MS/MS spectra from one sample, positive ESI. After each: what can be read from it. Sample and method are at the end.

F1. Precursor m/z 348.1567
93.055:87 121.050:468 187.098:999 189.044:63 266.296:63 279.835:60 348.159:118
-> Tentatively O=C(C=CC=CCCC=Cc1ccc2c(c1)OCO2)N1CCCC1 (C20H23NO3, [M+Na]+). Class: Benzodioxoles. This ion alone may not settle the call. RT 641 s.

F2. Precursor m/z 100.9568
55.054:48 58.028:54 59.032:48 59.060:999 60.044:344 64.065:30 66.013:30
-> No confident match or formula. RT 642 s.

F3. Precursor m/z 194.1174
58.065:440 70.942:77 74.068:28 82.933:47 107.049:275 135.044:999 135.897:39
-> Mass differences fit C3H9N to 135.044. Peaks explained: 135.044 C8H7O2+, 58.065 C3H8N+. [M]+ of C11H16NO2; a weak lead is (4-carboxyphenyl)methyl-trimethylazanium, C[N+](C)(C)Cc1ccc(C(=O)O)cc1 or something close to it. RT 646 s.
Candidates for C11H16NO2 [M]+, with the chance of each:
  (4-carboxyphenyl)methyl-trimethylazanium, C[N+](C)(C)Cc1ccc(C(=O)O)cc1 0.48
  (3-carboxyphenyl)methyl-trimethylazanium, C[N+](C)(C)Cc1cccc(C(=O)O)c1 0.06
  other 0.46

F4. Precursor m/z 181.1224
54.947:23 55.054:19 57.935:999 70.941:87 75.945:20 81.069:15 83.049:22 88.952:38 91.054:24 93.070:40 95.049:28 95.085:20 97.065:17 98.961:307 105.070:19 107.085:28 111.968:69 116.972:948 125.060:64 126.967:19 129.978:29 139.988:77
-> Ion formula C11H17O2+; adduct and structure open. This scan alone may not settle the call. Much of the strong signal is not assigned to this ion. RT 649 s.

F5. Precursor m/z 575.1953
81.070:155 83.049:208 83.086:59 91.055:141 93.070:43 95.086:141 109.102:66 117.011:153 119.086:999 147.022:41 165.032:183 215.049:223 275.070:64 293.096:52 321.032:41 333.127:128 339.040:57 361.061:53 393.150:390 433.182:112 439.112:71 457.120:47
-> Low-mass fragments fit 95.086 C7H11+, 91.055 C7H7+, 83.086 C6H11+, 83.049 C5H7O+, 81.070 C6H9+. RT 649 s.

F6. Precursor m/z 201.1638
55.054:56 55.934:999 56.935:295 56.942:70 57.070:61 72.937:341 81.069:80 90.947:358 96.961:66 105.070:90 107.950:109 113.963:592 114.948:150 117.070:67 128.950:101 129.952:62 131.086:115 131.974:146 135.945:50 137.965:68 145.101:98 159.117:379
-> Mass differences fit C3H6 to 159.117. Ion formula probably C15H21+. Much of the strong signal is not assigned to this ion. RT 650 s.

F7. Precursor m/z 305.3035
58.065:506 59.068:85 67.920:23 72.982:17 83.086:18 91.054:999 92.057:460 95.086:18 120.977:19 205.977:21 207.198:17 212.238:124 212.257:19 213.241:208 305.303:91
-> [M]+ of C21H38N; probably Benzododecinium, CCCCCCCCCCCC[N+](C)(C)Cc1ccccc1 or a near isomer. Class: Benzene and substituted derivatives. What was isolated is the M+1 isotope of that ion. RT 653 s.

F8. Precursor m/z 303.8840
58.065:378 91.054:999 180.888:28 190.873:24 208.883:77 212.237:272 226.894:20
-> Likely inorganic or metal-containing ion. This scan alone may not settle the call. RT 654 s.

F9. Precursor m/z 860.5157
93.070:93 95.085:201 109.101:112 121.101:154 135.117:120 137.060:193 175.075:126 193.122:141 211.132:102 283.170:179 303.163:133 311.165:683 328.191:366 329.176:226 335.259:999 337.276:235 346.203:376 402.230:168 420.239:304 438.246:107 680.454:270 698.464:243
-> Mass differences fit C6H10O5 to 698.464. Low-mass fragments fit 137.060 C8H9O2+, 135.117 C10H15+, 121.101 C9H13+, 109.101 C8H13+, 95.085 C7H11+, 93.070 C7H9+. RT 661 s.

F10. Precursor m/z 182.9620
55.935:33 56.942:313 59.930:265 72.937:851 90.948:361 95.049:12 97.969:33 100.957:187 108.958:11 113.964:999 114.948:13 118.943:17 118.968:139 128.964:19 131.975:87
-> Likely inorganic or metal-containing ion. RT 663 s.

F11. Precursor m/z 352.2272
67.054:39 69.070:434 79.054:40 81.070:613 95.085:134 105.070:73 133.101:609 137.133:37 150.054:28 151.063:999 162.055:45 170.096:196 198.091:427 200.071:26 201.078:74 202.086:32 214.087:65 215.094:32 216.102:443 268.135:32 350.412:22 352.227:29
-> C23H30NO2+; most likely C23H29NO2 as [M+H]+. No structure assigned. RT 664 s.

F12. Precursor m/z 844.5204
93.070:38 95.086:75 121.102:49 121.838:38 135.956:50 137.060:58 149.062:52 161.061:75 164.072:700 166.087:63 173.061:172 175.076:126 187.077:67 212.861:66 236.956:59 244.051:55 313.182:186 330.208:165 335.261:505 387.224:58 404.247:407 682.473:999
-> Low-mass fragments fit 137.060 C8H9O2+, 95.086 C7H11+. RT 664 s.

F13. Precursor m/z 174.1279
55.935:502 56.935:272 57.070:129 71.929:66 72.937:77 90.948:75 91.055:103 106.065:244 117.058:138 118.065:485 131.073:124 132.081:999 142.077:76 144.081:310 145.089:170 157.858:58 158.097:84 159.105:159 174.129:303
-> Mass differences fit C3H6 to 132.081, C4H8 to 118.065, C5H8 to 106.065. C12H16N+; most likely C12H15N as [M+H]+. No structure assigned. RT 668 s.
Candidates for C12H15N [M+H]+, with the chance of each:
  2,2,4-Trimethyl-1,2-dihydroquinoline, CC1=CC(C)(C)Nc2ccccc21 0.45
  2,2,3-trimethyl-1H-quinoline, CC1=Cc2ccccc2NC1(C)C 0.06
  other 0.49

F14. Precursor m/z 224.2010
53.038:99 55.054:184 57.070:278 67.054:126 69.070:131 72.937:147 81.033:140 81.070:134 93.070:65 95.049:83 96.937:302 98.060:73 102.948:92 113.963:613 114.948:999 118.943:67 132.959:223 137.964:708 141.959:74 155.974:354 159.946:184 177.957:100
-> Assigned ions: 81.070 C6H9+, 81.033 C5H5O+, 69.070 C5H9+, 67.054 C5H7+, 57.070 C4H9+, 55.054 C4H7+. Ion formula C14H26NO+; adduct and structure open. Much of the strong signal is not assigned to this ion. RT 671 s.

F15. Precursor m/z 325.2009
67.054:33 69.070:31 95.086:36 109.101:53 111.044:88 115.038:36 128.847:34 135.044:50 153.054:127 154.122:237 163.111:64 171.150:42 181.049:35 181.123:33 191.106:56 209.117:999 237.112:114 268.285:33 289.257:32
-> C18H29O5+; most likely C18H28O5 as [M+H]+. No structure assigned. RT 672 s.

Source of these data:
Sample origin: Piper
Instrument: Orbitrap ID-X
Preparation in this study: Leaf tissue extracted with ethanol/water (75:25); LC-HRMS on Orbitrap ID-X, dd-MS2 acquisition, 1 uL injection.
This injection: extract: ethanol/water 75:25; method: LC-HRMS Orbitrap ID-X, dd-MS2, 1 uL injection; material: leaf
Study: Piper Plants LC-HRMS Screening
